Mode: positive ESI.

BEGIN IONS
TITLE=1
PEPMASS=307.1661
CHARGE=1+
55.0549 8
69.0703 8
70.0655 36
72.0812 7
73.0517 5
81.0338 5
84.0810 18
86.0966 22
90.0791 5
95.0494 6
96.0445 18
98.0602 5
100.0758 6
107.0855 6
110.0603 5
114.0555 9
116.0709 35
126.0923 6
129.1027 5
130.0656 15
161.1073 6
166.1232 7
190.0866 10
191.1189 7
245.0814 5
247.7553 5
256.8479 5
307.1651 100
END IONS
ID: Best ion formula, uncertain: C16H23N2O4+. Class: Carboxylic acids and derivatives. A better scan would help confirm this. Elutes at 2.2 min.
Peaks:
  m/z 55.0549 C4H7+
  m/z 69.0703 C5H9+
  m/z 70.0655 C4H8N+
  m/z 72.0812 C4H10N+
  m/z 81.0338 C5H5O+
  m/z 84.0810 C5H10N+
  m/z 86.0966 C5H12N+
  m/z 95.0494 C6H7O+
  m/z 96.0445 C5H6NO+
  m/z 98.0602 C5H8NO+
  m/z 100.0758 C5H10NO+
  m/z 107.0855 C8H11+
  m/z 110.0603 C6H8NO+
  m/z 114.0555 C5H8NO2+
  m/z 116.0709 C5H10NO2+
  m/z 126.0923 C7H12NO+
  m/z 129.1027 C6H13N2O+
  m/z 130.0656 C9H8N+
  m/z 161.1073 C10H13N2+
  m/z 166.1232 C10H16NO+
  m/z 190.0866 C11H12NO2+
  m/z 191.1189 C11H15N2O+
  m/z 307.1651 C16H23N2O4+ precursor

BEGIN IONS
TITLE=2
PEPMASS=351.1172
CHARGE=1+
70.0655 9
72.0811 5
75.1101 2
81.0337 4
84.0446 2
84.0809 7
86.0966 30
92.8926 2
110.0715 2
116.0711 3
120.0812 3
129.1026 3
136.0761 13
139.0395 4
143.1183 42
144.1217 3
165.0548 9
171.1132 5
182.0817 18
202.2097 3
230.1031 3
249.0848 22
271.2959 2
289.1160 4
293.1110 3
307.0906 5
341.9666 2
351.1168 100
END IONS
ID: Best ion formula, uncertain: C14H20N2NaO7+. A better scan would help confirm this. Elutes at 2.2 min.
Peaks:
  m/z 70.0655 C4H8N+
  m/z 72.0811 C4H10N+
  m/z 81.0337 C5H5O+
  m/z 84.0446 C4H6NO+
  m/z 84.0809 C5H10N+
  m/z 86.0966 C5H12N+
  m/z 116.0711 C5H10NO2+
  m/z 120.0812 C8H10N+
  m/z 129.1026 C6H13N2O+
  m/z 136.0761 C8H10NO+
  m/z 139.0395 C7H7O3+
  m/z 143.1183 C7H15N2O+
  m/z 165.0548 C9H9O3+
  m/z 171.1132 C8H15N2O2+
  m/z 182.0817 C9H12NO3+
  m/z 230.1031 C10H16NO5+
  m/z 249.0848 C10H14N2NaO4+
  m/z 289.1160 C13H18N2NaO4+ loss of CH2O3
  m/z 293.1110 C12H18N2NaO5+ loss of C2H2O2
  m/z 307.0906 C12H16N2NaO6+ loss of C2H4O
  m/z 351.1168 C14H20N2NaO7+ precursor
Possible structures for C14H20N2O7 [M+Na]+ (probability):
  COC1=C(NC(C(=O)O)C(C)O)CC(CO)=CC1=NCC(=O)O, p=29%
  CC=C(NC1=C(OC)C(=NCC(=O)O)CC(O)(CO)C1)C(=O)O, p=9%
  something else, p=62%

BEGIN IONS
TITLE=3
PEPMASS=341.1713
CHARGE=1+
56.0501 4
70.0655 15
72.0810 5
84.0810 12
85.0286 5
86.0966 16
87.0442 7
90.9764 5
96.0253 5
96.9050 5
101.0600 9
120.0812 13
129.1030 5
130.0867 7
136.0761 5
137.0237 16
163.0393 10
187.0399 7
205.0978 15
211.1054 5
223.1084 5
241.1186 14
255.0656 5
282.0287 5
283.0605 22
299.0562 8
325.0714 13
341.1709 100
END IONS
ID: C16H25N2O6+; most likely C16H24N2O6 as [M+H]+. No structure assigned. Class: Carboxylic acids and derivatives. A better scan would help confirm this. Elutes at 2.2 min.
Peaks:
  m/z 56.0501 C3H6N+
  m/z 70.0655 C4H8N+
  m/z 72.0810 C4H10N+
  m/z 84.0810 C5H10N+
  m/z 85.0286 C4H5O2+
  m/z 86.0966 C5H12N+
  m/z 87.0442 C4H7O2+
  m/z 101.0600 C5H9O2+
  m/z 120.0812 C8H10N+
  m/z 129.1030 C6H13N2O+
  m/z 130.0867 C6H12NO2+
  m/z 136.0761 C8H10NO+
  m/z 137.0237 C7H5O3+
  m/z 163.0393 C9H7O3+
  m/z 187.0399 C11H7O3+
  m/z 205.0978 C11H13N2O2+
  m/z 223.1084 C11H15N2O3+
  m/z 241.1186 C11H17N2O4+
  m/z 341.1709 C16H25N2O6+ precursor
Possible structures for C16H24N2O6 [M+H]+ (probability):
  Miridesap, O=C(O)C1CCCN1C(=O)CCCCC(=O)N1CCCC1C(=O)O, p=19%
  CC(C(=O)N1CCCC1C(=O)O)C(C)C(=O)N1CCCC1C(=O)O, p=4%
  something else, p=77%

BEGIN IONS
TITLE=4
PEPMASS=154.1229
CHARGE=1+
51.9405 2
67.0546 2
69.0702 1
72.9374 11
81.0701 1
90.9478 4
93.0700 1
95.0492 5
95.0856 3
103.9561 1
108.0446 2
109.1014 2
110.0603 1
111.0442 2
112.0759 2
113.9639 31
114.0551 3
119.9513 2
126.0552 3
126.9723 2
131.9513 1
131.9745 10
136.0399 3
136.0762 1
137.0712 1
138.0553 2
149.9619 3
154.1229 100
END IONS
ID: Best ion formula, uncertain: C9H16NO+. A better scan would help confirm this. Elutes at 2.2 min.

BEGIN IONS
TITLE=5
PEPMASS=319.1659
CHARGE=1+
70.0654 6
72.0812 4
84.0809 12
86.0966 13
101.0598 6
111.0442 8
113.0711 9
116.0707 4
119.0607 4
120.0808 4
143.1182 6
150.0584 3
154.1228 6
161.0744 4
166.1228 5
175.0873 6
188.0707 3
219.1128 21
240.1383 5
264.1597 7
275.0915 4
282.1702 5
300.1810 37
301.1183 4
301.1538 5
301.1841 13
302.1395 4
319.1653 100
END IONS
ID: Best ion formula, uncertain: C17H23N2O4+. Elutes at 2.2 min.
Peaks:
  m/z 70.0654 C4H8N+
  m/z 72.0812 C4H10N+
  m/z 84.0809 C5H10N+
  m/z 86.0966 C5H12N+
  m/z 101.0598 C5H9O2+
  m/z 111.0442 C6H7O2+
  m/z 113.0711 C5H9N2O+
  m/z 116.0707 C5H10NO2+
  m/z 119.0607 C7H7N2+
  m/z 120.0808 C8H10N+
  m/z 143.1182 C7H15N2O+
  m/z 154.1228 C9H16NO+
  m/z 166.1228 C10H16NO+
  m/z 175.0873 C10H11N2O+
  m/z 188.0707 C11H10NO2+
  m/z 219.1128 C12H15N2O2+
  m/z 240.1383 C16H18NO+ loss of CH5NO3
  m/z 264.1597 C15H22NO3+ loss of C2HNO
  m/z 302.1395 C17H20NO4+ loss of NH3
  m/z 319.1653 C17H23N2O4+ precursor
Possible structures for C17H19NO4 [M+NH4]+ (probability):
  Oxymorphone, CN1CCC23c4c5ccc(O)c4OC2C(=O)CCC3(O)C1C5, p=22%
  something else, p=78%

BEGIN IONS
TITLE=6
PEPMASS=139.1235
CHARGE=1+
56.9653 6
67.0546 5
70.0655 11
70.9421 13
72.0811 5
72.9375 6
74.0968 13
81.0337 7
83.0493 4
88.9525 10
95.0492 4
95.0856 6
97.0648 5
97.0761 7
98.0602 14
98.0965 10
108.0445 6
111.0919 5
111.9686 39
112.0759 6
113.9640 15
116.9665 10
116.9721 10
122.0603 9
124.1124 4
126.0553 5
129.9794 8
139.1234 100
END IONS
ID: Best ion formula, uncertain: C8H15N2+. Possibly formed in the source. Elutes at 2.3 min.

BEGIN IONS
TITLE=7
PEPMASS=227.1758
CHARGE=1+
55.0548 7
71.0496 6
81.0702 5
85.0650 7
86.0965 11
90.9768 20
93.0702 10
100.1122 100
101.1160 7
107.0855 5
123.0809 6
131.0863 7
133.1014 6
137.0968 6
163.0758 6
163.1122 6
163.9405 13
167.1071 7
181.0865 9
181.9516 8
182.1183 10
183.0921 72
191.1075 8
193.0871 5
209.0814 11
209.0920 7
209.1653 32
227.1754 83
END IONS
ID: Best ion formula, uncertain: C12H23N2O2+. Elutes at 2.3 min.
Peaks:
  m/z 55.0548 C4H7+
  m/z 71.0496 C4H7O+
  m/z 81.0702 C6H9+
  m/z 85.0650 C5H9O+
  m/z 86.0965 C5H12N+
  m/z 93.0702 C7H9+
  m/z 100.1122 C6H14N+
  m/z 107.0855 C8H11+
  m/z 123.0809 C8H11O+
  m/z 131.0863 C10H11+ loss of C2H12N2O2
  m/z 133.1014 C10H13+ loss of C2H10N2O2
  m/z 137.0968 C9H13O+ loss of C3H10N2O
  m/z 163.1122 C11H15O+ loss of CH8N2O
  m/z 167.1071 C10H15O2+ loss of C2H8N2
  m/z 182.1183 C10H16NO2+ loss of C2H7N
  m/z 209.1653 C12H21N2O+ loss of H2O
  m/z 227.1754 C12H23N2O2+ precursor
Possible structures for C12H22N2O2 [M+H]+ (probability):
  1,8-diazacyclotetradecane-2,7-dione, O=C1CCCCC(=O)NCCCCCCN1, p=10%
  something else, p=90%

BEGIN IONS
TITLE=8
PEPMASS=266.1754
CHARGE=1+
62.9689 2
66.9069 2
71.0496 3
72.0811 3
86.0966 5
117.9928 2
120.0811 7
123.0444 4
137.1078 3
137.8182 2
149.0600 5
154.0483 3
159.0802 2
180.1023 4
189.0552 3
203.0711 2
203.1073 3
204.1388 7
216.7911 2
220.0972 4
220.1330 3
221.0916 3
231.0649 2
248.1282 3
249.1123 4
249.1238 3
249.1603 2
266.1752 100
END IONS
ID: C15H24NO3+; most likely C15H23NO3 as [M+H]+. No structure assigned. Elutes at 2.3 min.

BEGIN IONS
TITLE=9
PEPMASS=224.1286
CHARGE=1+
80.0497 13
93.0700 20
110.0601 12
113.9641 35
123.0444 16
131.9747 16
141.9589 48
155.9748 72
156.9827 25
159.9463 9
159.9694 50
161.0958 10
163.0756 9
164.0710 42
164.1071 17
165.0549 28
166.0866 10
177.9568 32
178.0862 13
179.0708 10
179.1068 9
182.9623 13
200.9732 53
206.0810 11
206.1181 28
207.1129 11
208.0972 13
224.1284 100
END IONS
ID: Ion formula C12H18NO3+; adduct and structure open. A better scan would help confirm this. Much of the strong signal is not assigned to this ion. Elutes at 2.3 min.

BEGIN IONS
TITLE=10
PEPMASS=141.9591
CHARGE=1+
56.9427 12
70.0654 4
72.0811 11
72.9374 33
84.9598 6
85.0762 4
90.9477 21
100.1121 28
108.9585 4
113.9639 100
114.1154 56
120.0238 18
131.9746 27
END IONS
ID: Likely inorganic or metal-containing ion. Elutes at 2.3 min.

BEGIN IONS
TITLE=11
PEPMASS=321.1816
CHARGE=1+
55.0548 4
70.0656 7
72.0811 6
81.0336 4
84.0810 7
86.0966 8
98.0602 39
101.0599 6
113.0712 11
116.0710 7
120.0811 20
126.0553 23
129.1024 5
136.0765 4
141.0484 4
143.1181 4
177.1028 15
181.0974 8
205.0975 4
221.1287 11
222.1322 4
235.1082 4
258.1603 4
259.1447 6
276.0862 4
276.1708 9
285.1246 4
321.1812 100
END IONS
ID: Fragments with one fitting formula: 143.1181 C7H15N2O+, 129.1024 C6H13N2O+, 126.0553 C6H8NO2+, 120.0811 C8H10N+, 116.0710 C5H10NO2+, 113.0712 C5H9N2O+, 101.0599 C5H9O2+, 98.0602 C5H8NO+, 86.0966 C5H12N+, 84.0810 C5H10N+, 81.0336 C5H5O+, 72.0811 C4H10N+, 70.0656 C4H8N+, 55.0548 C4H7+. Commonly read as 120.0811 (phenylalanine immonium), 86.0966 (leucine or isoleucine immonium), 84.0810 (lysine or pipecolate immonium), though other structures fit. Formula candidates: C17H25N2O4+, score 0.35. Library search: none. Elutes at 2.3 min.

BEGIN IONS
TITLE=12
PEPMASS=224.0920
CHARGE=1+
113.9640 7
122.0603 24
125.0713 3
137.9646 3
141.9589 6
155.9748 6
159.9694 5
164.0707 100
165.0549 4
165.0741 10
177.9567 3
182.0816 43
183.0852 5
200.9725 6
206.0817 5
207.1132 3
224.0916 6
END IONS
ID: C11H14NO4+; most likely C11H13NO4 as [M+H]+. No structure assigned. A better scan would help confirm this. Elutes at 2.3 min.
Peaks:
  m/z 122.0603 C7H8NO+
  m/z 164.0707 C9H10NO2+ loss of C2H4O2
  m/z 182.0816 C9H12NO3+ loss of C2H2O
  m/z 206.0817 C11H12NO3+ loss of H2O
  m/z 224.0916 C11H14NO4+ precursor

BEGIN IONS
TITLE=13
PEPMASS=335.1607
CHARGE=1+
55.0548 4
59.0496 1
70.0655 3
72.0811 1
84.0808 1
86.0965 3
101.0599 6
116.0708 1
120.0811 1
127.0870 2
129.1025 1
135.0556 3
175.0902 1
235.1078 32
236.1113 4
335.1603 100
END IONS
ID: Fragments with one fitting formula: 127.0870 C6H11N2O+, 101.0599 C5H9O2+, 86.0965 C5H12N+, 70.0655 C4H8N+, 55.0548 C4H7+. Formula candidates: C17H23N2O5+, score 0.40. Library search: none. Elutes at 2.3 min.

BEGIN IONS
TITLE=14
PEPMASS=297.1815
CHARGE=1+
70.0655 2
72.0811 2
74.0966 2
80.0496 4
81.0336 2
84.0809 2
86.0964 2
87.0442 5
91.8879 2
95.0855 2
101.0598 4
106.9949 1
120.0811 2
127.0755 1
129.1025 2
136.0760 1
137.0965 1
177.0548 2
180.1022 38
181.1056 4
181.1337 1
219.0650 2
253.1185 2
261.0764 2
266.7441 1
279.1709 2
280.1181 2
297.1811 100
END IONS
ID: Ion formula C15H25N2O4+; adduct and structure open. A better scan would help confirm this. Elutes at 2.4 min.
Peaks:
  m/z 70.0655 C4H8N+
  m/z 72.0811 C4H10N+
  m/z 74.0966 C4H12N+
  m/z 80.0496 C5H6N+
  m/z 81.0336 C5H5O+
  m/z 84.0809 C5H10N+
  m/z 86.0964 C5H12N+
  m/z 87.0442 C4H7O2+
  m/z 95.0855 C7H11+
  m/z 101.0598 C5H9O2+
  m/z 120.0811 C8H10N+
  m/z 129.1025 C6H13N2O+
  m/z 180.1022 C10H14NO2+
  m/z 253.1185 C12H17N2O4+ loss of C3H8
  m/z 279.1709 C15H23N2O3+ loss of H2O
  m/z 297.1811 C15H25N2O4+ precursor

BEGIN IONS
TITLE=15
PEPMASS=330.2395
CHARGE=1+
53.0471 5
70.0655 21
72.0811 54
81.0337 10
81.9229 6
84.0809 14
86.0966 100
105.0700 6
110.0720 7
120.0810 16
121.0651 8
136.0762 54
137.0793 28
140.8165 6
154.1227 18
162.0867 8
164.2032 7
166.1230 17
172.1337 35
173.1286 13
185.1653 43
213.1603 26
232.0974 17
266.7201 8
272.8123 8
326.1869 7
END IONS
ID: C16H32N3O4+; most likely C16H31N3O4 as [M+H]+. No structure assigned. A better scan would help confirm this. Elutes at 2.4 min.
Peaks:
  m/z 70.0655 C4H8N+
  m/z 72.0811 C4H10N+
  m/z 81.0337 C5H5O+
  m/z 84.0809 C5H10N+
  m/z 86.0966 C5H12N+
  m/z 105.0700 C8H9+
  m/z 110.0720 C5H8N3+
  m/z 120.0810 C8H10N+
  m/z 121.0651 C8H9O+
  m/z 136.0762 C8H10NO+
  m/z 154.1227 C9H16NO+
  m/z 162.0867 C5H12N3O3+
  m/z 166.1230 C10H16NO+
  m/z 172.1337 C9H18NO2+
  m/z 173.1286 C8H17N2O2+
  m/z 185.1653 C10H21N2O+
  m/z 213.1603 C11H21N2O2+

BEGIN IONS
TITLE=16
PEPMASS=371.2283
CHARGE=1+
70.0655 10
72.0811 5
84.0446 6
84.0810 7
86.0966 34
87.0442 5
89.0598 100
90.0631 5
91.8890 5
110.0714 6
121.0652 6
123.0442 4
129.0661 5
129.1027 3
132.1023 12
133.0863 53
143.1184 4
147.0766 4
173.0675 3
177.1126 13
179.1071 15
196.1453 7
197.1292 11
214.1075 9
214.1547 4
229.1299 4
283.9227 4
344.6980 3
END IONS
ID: Fragments with one fitting formula: 133.0863 C6H13O3+, 132.1023 C6H14NO2+, 129.0661 C5H9N2O2+, 121.0652 C8H9O+, 110.0714 C5H8N3+, 89.0598 C4H9O2+, 87.0442 C4H7O2+, 86.0966 C5H12N+, 84.0810 C5H10N+, 84.0446 C4H6NO+, 72.0811 C4H10N+, 70.0655 C4H8N+. Commonly read as 133.0863 (polyethylene glycol unit), 89.0598 (polyethylene glycol unit), 86.0966 (leucine or isoleucine immonium), though other structures fit. No formula scored well. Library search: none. Elutes at 2.4 min.

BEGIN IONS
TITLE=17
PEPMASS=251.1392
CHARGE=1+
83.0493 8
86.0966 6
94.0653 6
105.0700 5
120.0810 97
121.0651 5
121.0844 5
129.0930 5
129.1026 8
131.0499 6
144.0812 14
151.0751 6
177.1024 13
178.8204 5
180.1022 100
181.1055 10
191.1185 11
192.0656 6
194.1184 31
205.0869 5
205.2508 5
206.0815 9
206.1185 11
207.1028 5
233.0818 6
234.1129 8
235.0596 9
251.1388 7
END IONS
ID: Tentatively COC(=O)C(Cc1ccccc1)NC(=O)C(C)N or a related isomer (C13H18N2O3, [M+H]+). Class: Carboxylic acids and derivatives. Elutes at 2.4 min.
Peaks:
  m/z 83.0493 C5H7O+
  m/z 86.0966 C5H12N+
  m/z 94.0653 C6H8N+
  m/z 105.0700 C8H9+
  m/z 120.0810 C8H10N+
  m/z 121.0651 C8H9O+
  m/z 129.1026 C6H13N2O+
  m/z 131.0499 C9H7O+
  m/z 144.0812 C10H10N+
  m/z 151.0751 C9H11O2+
  m/z 177.1024 C10H13N2O+ loss of C3H6O2
  m/z 180.1022 C10H14NO2+ loss of C3H5NO
  m/z 191.1185 C11H15N2O+ loss of C2H4O2
  m/z 192.0656 C10H10NO3+ loss of C3H9N
  m/z 194.1184 C11H16NO2+ loss of C2H3NO
  m/z 205.0869 C12H13O3+ loss of CH6N2
  m/z 206.0815 C11H12NO3+ loss of C2H7N
  m/z 206.1185 C12H16NO2+ loss of CH3NO
  m/z 207.1028 C12H15O3+ loss of CH4N2
  m/z 234.1129 C13H16NO3+ loss of NH3
  m/z 251.1388 C13H19N2O3+ precursor
Possible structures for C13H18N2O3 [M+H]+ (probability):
  COC(=O)C(Cc1ccccc1)NC(=O)C(C)N, p=56%
  something else, p=44%

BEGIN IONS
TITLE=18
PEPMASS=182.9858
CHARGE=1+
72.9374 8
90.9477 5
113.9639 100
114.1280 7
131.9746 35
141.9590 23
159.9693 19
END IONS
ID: Likely inorganic or metal-containing ion. Elutes at 2.4 min.

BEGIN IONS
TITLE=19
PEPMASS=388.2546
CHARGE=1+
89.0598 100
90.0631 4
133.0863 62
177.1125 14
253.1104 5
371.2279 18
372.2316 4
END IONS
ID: [M+NH4]+ of C16H34O9, probably Octaethylene glycol, OCCOCCOCCOCCOCCOCCOCCOCCO. Class: Organooxygen compounds. Elutes at 2.4 min.
Peaks:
  m/z 89.0598 C4H9O2+
  m/z 133.0863 C6H13O3+
  m/z 177.1125 C8H17O4+
  m/z 371.2279 C16H35O9+ loss of NH3
Possible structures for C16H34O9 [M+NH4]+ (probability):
  Octaethylene glycol, OCCOCCOCCOCCOCCOCCOCCOCCO, p=89%
  something else, p=11%

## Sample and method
Organism or sample type: Homo sapiens
Mass spectrometer: Q Exactive
Preparation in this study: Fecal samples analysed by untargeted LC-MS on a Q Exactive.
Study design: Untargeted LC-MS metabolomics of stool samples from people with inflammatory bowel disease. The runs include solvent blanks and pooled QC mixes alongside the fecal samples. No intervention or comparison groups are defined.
Clinical group: inflammatory bowel disease
Material: feces
Dataset: IBD Stool Samples Metabolomics
Keywords: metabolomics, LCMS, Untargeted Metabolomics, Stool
